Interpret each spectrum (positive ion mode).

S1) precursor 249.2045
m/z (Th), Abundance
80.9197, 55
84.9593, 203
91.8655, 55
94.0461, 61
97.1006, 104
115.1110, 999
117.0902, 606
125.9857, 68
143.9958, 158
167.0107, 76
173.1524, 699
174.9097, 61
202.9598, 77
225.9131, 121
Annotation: C13H29O4+; most likely C13H28O4 as [M+H]+. No structure assigned. This scan alone may not settle the call. RT = 7.7 min

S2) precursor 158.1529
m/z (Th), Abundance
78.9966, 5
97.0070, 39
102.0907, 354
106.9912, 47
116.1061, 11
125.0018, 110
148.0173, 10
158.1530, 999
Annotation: Precursor loses C4H8 to 102.0907. C9H20NO+; most likely C9H19NO as [M+H]+. No structure assigned. RT = 7.8 min

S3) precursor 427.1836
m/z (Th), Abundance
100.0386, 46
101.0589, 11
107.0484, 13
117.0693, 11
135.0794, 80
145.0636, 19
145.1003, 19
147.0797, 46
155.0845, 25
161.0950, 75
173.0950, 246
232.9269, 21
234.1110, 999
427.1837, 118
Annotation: Tentatively CC(C)(c1ccc(OCC2CNC(=O)O2)cc1)c1ccc(OCC2CNC(=O)O2)cc1 (C23H26N2O6, [M+H]+). RT = 7.8 min.
Ranked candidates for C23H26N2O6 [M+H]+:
- 56% CC(C)(c1ccc(OCC2CNC(=O)O2)cc1)c1ccc(OCC2CNC(=O)O2)cc1
- 44% other

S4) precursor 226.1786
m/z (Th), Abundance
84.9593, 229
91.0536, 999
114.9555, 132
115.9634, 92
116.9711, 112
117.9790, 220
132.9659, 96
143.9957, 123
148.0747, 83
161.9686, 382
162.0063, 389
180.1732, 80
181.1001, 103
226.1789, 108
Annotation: Ion formula C13H24NO2+; adduct and structure open. This scan alone may not settle the call. Much of the strong signal is not assigned to this ion. RT = 8.7 min

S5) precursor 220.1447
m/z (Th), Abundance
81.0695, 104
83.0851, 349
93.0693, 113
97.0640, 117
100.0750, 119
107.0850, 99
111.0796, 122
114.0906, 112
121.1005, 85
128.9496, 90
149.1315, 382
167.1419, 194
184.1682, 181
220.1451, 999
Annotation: Precursor loses HCl to 184.1682. Tentative composition C11H23ClNO+. RT = 9.0 min

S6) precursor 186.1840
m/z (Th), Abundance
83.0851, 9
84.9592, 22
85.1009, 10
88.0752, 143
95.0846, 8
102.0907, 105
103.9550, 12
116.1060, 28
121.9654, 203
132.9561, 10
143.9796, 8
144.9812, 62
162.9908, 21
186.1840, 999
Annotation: Ion formula C11H24NO+; adduct and structure open. RT = 9.4 min

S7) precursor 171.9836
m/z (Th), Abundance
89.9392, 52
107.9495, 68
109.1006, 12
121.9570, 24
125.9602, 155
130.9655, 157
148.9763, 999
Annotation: Likely inorganic or metal-containing ion. RT = 9.9 min

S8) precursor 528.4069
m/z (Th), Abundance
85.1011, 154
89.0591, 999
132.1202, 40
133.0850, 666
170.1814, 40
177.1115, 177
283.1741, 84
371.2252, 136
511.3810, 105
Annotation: Precursor loses NH3 to 511.3810. Tentatively CCCCCCCCCCOCCOCCOCCOCCOCCOCCOCCOCCO or a related isomer (C26H54O9, [M+NH4]+). Class: Organooxygen compounds. RT = 10.1 min.
Ranked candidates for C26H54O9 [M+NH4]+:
- 68% CCCCCCCCCCOCCOCCOCCOCCOCCOCCOCCOCCO
- 32% other

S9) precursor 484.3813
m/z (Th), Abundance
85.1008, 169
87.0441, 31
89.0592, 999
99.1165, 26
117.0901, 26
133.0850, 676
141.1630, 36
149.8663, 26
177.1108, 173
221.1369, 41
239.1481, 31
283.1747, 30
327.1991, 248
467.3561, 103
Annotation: Precursor loses NH3 to 467.3561. Tentatively CCCCCCCCCCOCCOCCOCCOCCOCCOCCOCCO or a related isomer (C24H50O8, [M+NH4]+). Class: Organooxygen compounds. RT = 10.1 min.
Ranked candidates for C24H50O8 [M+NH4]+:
- 65% CCCCCCCCCCOCCOCCOCCOCCOCCOCCOCCO
- 35% other

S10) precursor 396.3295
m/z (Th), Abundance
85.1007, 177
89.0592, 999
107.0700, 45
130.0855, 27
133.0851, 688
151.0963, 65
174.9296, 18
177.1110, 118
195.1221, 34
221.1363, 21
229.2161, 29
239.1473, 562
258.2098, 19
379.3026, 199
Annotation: Precursor loses NH3 to 379.3026. Tentatively 2-[2-[2-[2-(2-decoxyethoxy)ethoxy]ethoxy]ethoxy]ethanol, CCCCCCCCCCOCCOCCOCCOCCOCCO or a related isomer (C20H42O6, [M+NH4]+). Class: Organooxygen compounds. RT = 10.1 min.
Ranked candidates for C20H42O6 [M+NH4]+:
- 50% 2-[2-[2-[2-(2-decoxyethoxy)ethoxy]ethoxy]ethoxy]ethanol, CCCCCCCCCCOCCOCCOCCOCCOCCO
- 6% CCCCC(C)CCCCOCCOCCOCCOCCOCCO
- 5% CCCCCCC(C)CCOCCOCCOCCOCCOCCO
- 4% CC(C)CCCCCCCOCCOCCOCCOCCOCCO
- 4% CCCCCC(C)CCCOCCOCCOCCOCCOCCO
- 31% other

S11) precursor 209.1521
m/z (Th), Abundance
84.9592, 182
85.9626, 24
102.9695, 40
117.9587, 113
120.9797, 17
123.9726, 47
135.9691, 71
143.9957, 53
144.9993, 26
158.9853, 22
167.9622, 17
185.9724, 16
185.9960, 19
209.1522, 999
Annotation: Tentative composition C13H21O2+. RT = 10.2 min

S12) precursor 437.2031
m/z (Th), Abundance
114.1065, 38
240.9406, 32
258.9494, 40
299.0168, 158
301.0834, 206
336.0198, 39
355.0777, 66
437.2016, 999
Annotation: Ion formula C18H39KO7P+; adduct and structure open. Another ion of the same compound would help confirm this. RT = 10.3 min

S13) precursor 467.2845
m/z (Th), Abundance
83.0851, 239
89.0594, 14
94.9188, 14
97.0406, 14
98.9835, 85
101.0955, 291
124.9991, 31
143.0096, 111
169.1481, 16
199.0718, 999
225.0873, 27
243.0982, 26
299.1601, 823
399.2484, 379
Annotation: Formula candidates: C26H40N2NaO4+ (score 0.15, explains 89%). RT = 10.3 min

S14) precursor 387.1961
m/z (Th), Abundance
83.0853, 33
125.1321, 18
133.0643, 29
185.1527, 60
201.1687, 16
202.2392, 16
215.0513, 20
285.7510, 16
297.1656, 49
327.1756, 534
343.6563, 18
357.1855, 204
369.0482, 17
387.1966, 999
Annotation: Precursor loses CH2O to 357.1855, C2H4O2 to 327.1756. Tentative composition C17H32NaO8+. RT = 10.3 min

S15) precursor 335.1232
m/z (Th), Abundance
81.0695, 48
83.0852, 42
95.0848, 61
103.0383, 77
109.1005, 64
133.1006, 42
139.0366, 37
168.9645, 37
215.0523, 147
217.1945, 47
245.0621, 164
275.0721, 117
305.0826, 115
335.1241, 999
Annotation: Ion formula C19H20NaO4+; adduct and structure open. Another ion of the same compound would help confirm this. RT = 10.4 min

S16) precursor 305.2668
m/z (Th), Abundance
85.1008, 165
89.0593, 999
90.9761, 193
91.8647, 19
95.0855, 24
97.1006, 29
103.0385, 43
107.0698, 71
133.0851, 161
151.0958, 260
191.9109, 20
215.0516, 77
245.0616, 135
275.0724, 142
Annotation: Tentatively 2-[2-(2-undecoxyethoxy)ethoxy]ethanol, CCCCCCCCCCCOCCOCCOCCO or a related isomer (C17H36O4, [M+H]+). Class: Organooxygen compounds. RT = 10.5 min.
Ranked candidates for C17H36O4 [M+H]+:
- 61% 2-[2-(2-undecoxyethoxy)ethoxy]ethanol, CCCCCCCCCCCOCCOCCOCCO
- 4% 2-[2-[2-(8-methyldecoxy)ethoxy]ethoxy]ethanol, CCC(C)CCCCCCCOCCOCCOCCO
- 3% 2-[2-[2-(2-methyldecoxy)ethoxy]ethoxy]ethanol, CCCCCCCCC(C)COCCOCCOCCO
- 32% other

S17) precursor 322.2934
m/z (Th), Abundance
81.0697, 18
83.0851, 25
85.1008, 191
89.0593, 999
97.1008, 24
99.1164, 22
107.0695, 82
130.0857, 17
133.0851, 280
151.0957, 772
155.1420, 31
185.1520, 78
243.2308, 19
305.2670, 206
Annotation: Precursor loses NH3 to 305.2670. Tentatively 2-[2-(2-undecoxyethoxy)ethoxy]ethanol, CCCCCCCCCCCOCCOCCOCCO or a related isomer (C17H36O4, [M+NH4]+). Class: Organooxygen compounds. RT = 10.5 min.
Ranked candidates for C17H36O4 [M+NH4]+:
- 69% 2-[2-(2-undecoxyethoxy)ethoxy]ethanol, CCCCCCCCCCCOCCOCCOCCO
- 7% 2-[2-[2-(9-methyldecoxy)ethoxy]ethoxy]ethanol, CC(C)CCCCCCCCOCCOCCOCCO
- 24% other

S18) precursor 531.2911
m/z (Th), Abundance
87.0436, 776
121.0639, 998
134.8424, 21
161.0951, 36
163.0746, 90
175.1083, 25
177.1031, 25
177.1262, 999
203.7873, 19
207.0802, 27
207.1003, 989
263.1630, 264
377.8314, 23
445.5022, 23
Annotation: [M+H]+ of C30H42O8, probably Cc1cc(CCC(=O)OCCOCCOCCOC(=O)CCc2cc(C)c(O)c(C(C)(C)C)c2)ccc1O. RT = 10.6 min.
Ranked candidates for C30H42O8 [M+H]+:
- 72% Cc1cc(CCC(=O)OCCOCCOCCOC(=O)CCc2cc(C)c(O)c(C(C)(C)C)c2)ccc1O
- 28% other

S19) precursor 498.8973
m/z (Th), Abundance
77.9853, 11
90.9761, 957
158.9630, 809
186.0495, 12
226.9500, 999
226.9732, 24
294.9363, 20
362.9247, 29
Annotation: Probably not a sample metabolite as such: salt cluster ion, C7H3O10F6Na6+. RT = 10.8 min

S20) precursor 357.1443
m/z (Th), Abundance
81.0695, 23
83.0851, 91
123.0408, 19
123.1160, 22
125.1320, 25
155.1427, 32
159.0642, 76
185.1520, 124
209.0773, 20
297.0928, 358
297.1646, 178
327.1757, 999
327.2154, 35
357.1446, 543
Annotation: Unassigned. RT = 10.9 min

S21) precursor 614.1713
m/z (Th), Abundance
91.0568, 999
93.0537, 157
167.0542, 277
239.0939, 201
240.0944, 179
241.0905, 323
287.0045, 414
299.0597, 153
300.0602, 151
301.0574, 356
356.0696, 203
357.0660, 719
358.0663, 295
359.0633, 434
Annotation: No confident match or formula. RT = 10.9 min

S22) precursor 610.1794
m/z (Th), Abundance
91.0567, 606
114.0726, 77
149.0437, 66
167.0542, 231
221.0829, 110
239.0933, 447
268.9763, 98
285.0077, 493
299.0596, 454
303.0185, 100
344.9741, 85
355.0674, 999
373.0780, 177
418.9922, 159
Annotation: Likely siloxane background ion. RT = 11.0 min

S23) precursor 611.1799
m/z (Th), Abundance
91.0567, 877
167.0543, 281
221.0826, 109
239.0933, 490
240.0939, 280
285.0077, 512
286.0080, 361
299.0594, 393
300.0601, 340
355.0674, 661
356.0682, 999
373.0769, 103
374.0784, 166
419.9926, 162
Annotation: Unassigned. RT = 11.0 min

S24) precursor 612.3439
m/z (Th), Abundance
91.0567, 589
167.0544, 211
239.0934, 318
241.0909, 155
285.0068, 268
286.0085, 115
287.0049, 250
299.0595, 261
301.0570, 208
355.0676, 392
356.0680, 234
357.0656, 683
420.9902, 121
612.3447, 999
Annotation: No annotation. RT = 11.0 min

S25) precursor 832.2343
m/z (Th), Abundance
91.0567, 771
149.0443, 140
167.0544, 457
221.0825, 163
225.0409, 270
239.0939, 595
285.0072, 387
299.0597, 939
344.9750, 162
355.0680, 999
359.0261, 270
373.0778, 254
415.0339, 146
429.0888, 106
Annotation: Likely siloxane background ion. RT = 11.7 min

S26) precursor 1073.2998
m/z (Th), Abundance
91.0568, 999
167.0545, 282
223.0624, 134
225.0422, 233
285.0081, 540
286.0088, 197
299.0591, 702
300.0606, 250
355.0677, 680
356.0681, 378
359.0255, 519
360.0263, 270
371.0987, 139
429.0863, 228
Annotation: Likely siloxane background ion. RT = 11.8 min

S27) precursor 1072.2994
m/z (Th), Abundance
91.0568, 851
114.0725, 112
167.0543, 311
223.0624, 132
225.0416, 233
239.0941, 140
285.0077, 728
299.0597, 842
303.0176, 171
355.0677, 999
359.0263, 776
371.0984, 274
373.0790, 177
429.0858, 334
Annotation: Likely siloxane background ion. RT = 11.9 min

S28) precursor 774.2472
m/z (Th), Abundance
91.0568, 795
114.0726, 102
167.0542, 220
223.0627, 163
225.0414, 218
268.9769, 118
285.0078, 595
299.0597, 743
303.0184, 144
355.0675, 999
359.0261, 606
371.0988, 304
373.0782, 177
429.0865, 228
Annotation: Likely siloxane background ion. RT = 12.0 min

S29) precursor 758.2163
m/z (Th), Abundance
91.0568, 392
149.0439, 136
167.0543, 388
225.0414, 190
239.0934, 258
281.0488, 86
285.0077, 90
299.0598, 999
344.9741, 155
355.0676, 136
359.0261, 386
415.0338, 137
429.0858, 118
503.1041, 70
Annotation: Likely siloxane background ion. RT = 12.3 min

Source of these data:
Mass spectrometer: Q Exactive
Run type: blank
Dataset: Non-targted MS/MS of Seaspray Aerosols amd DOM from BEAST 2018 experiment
